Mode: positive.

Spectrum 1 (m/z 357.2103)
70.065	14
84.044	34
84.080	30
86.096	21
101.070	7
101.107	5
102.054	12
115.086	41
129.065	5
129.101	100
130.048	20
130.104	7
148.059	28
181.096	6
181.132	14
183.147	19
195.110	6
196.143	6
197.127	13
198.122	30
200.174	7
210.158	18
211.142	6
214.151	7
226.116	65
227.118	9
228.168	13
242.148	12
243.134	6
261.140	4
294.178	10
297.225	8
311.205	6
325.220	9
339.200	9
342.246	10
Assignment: Mass differences fit C5H7NO3 to 228.168. By mass alone: 115.086 C5H11N2O+, 102.054 C4H8NO2+, 101.107 C5H13N2+, 101.070 C4H9N2O+, 86.096 C5H12N+, 84.080 C5H10N+, 70.065 C4H8N+. tR 157 s.

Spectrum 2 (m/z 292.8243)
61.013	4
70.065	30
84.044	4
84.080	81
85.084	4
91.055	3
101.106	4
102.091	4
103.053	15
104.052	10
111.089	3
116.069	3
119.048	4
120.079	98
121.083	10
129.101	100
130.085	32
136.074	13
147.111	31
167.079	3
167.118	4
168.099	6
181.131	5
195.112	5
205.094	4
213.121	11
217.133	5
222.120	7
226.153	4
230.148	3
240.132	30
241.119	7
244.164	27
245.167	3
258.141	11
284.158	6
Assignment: By mass alone: 84.080 C5H10N+, 70.065 C4H8N+. tR 158 s.

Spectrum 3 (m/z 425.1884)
91.054	3
114.054	4
116.069	14	C5H10NO2+
120.079	15
130.064	4
132.079	7
136.074	8
144.079	5
162.090	6
171.078	4
174.090	2
198.089	14
199.092	2
202.084	7
204.100	3
210.089	5
228.100	8
229.105	2
230.115	2
242.100	5
244.095	3
246.111	17	C14H16NO3+
247.113	8
248.123	2
263.136	11
264.121	100
265.124	18
282.130	4
292.117	2
341.147	45
342.149	9
371.157	4
389.167	44
390.170	10
407.178	9
408.180	2
Assignment: Tentative composition C20H29N2O8+. tR 160 s.
Chance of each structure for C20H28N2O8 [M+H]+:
  O=C(CNC(Cc1ccccc1)C(=O)N1CCCC1C(=O)O)C(O)C(O)C(O)CO (in silico) (0.17)
  not listed (0.83)

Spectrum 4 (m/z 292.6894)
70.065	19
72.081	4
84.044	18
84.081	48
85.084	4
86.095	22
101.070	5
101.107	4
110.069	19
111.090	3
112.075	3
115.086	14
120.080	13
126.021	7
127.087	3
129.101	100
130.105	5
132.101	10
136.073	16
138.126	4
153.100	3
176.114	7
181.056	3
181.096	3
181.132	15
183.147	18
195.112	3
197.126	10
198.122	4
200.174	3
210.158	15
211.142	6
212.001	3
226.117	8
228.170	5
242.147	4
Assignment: By mass alone: 86.095 C5H12N+, 84.081 C5H10N+, 70.065 C4H8N+. tR 165 s.

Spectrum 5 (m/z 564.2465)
86.095	14	C5H12N+
101.070	9
104.052	20	C4H10NS+
110.069	14	C3H9N3Na+
127.085	100	C4H12N2NaO+
129.101	44
136.073	11
150.055	11	C8H8NO2+
155.080	10
171.074	12	C5H12N2NaO3+
175.088	90	C10H11N2O+
179.116	12	C8H16N2NaO+
187.142	98
188.099	25	C5H15N3NaO3+
188.146	9
191.083	9
192.100	10
203.083	28
209.126	10
215.137	30	C8H20N2NaO3+
216.096	25
233.092	11
233.147	12
235.109	10
245.073	15
253.097	10
260.103	19
261.089	20
273.141	12
284.155	10
302.147	25
303.144	10
329.179	39
330.165	14
484.218	10
525.160	14
Assignment: Tentative composition C24H39N5NaO7S+. Another ion of the same compound would help confirm this. tR 168 s.

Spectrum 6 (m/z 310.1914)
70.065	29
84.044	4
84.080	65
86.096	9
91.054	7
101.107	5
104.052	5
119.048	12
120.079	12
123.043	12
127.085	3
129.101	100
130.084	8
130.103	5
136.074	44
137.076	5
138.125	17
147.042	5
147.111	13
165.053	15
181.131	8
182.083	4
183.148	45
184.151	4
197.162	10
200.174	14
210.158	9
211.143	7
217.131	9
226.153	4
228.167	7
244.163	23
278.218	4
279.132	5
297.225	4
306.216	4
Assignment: By mass alone: 86.096 C5H12N+, 84.080 C5H10N+, 70.065 C4H8N+. tR 169 s.

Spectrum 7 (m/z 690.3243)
171.075	11
187.106	16
189.085	24
201.122	12
215.101	11
217.080	100
226.080	10
229.116	37	C5H17N4O6+
229.150	11
230.136	13	C7H16N7O2+
244.090	16
246.143	25
288.153	10
291.167	14	C11H23N4O5+
294.142	24	C9H20N5O6+
309.179	15
316.148	66
316.184	10
317.151	12
340.149	10
344.142	24
372.220	12
375.184	11
413.236	45
414.237	13
445.188	36
446.192	11
559.230	13
560.220	20
604.328	20	C25H46N7O10+
634.338	26	C26H48N7O11+
635.344	11
652.349	18
673.307	12	C28H45N6O13+
688.372	12
690.329	16	precursor
Assignment: Tentative composition C28H48N7O13+. tR 170 s.

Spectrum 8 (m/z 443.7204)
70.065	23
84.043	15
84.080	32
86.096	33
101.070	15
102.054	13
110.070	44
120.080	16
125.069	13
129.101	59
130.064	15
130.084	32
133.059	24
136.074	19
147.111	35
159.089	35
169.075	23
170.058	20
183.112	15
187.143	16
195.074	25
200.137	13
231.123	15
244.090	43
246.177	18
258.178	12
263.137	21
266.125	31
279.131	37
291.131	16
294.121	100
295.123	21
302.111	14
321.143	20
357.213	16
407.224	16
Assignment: By mass alone: 102.054 C4H8NO2+, 101.070 C4H9N2O+, 86.096 C5H12N+, 84.080 C5H10N+, 70.065 C4H8N+. tR 173 s.

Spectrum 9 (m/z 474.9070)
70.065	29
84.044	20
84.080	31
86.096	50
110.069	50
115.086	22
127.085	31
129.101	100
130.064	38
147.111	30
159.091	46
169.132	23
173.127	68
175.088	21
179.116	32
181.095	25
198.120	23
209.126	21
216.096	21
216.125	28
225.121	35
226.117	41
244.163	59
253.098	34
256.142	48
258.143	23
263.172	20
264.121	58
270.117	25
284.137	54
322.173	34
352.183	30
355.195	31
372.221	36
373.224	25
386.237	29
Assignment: By mass alone: 115.086 C5H11N2O+, 86.096 C5H12N+, 84.080 C5H10N+, 70.065 C4H8N+. tR 174 s.

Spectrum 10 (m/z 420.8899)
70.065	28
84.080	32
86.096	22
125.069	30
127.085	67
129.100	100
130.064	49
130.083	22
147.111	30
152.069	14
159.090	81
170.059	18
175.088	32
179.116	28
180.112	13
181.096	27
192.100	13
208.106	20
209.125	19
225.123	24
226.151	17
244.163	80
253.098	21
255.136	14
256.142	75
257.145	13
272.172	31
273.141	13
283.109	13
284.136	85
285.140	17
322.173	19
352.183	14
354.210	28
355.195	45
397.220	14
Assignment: By mass alone: 86.096 C5H12N+, 84.080 C5H10N+, 70.065 C4H8N+. tR 174 s.

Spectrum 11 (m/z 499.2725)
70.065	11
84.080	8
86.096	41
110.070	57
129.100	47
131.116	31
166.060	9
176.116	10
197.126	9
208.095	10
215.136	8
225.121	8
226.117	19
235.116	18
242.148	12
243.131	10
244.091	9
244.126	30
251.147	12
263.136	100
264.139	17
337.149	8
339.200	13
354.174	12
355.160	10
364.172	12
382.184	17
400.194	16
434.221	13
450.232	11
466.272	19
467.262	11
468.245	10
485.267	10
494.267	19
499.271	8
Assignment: By mass alone: 86.096 C5H12N+, 84.080 C5H10N+, 70.065 C4H8N+. tR 177 s.

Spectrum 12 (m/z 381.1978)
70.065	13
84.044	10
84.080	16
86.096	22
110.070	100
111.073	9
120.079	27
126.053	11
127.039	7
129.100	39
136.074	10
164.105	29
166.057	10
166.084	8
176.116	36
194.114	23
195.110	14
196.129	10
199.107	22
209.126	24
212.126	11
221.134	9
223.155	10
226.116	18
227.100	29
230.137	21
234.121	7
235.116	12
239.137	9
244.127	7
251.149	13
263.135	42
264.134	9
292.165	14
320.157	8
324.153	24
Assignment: By mass alone: 86.096 C5H12N+, 84.080 C5H10N+, 70.065 C4H8N+. tR 178 s.

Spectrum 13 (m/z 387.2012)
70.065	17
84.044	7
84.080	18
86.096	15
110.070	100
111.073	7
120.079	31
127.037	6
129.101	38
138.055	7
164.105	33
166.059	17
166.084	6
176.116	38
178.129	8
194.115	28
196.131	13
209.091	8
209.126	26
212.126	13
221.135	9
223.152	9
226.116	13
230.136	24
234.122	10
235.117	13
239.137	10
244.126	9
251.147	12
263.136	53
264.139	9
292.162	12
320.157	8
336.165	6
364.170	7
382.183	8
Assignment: By mass alone: 86.096 C5H12N+, 84.080 C5H10N+, 70.065 C4H8N+. tR 178 s.

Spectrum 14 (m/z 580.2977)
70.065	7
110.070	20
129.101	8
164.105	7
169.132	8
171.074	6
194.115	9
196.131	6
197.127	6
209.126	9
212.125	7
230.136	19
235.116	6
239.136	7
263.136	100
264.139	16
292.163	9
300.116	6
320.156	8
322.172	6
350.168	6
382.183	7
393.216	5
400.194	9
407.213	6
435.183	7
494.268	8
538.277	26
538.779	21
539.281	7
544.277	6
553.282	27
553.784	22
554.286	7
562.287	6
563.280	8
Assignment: Mass differences fit HCN to 553.282. By mass alone: 70.065 C4H8N+. tR 179 s.

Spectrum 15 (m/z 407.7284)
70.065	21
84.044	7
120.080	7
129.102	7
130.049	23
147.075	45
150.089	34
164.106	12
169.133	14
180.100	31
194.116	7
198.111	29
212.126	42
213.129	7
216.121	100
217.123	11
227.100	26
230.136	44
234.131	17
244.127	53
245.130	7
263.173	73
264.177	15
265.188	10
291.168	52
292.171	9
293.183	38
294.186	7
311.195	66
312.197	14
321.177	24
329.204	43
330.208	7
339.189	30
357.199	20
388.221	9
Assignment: By mass alone: 70.065 C4H8N+. tR 183 s.

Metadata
Species: Mus musculus
Instrument: impact
Method: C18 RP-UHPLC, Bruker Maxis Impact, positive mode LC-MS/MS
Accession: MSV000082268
